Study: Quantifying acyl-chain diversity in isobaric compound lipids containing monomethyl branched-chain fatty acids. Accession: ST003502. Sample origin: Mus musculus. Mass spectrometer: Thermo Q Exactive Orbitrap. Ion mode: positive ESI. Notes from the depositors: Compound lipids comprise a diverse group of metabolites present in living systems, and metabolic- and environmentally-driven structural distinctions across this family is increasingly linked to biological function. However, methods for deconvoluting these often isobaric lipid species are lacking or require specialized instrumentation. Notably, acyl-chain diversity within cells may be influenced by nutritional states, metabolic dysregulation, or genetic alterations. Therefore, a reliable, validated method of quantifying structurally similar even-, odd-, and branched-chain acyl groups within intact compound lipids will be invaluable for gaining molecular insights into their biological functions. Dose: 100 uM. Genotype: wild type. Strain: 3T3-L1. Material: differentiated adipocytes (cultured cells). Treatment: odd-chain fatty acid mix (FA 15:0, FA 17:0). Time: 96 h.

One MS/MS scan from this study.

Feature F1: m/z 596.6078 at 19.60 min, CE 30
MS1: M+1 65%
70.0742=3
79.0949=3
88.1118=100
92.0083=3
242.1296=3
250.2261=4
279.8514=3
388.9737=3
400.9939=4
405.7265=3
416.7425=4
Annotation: Small ions: 88.1118 C5H14N+. Tentative formulas, best first: C37H78N3O2+ 0.09. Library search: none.
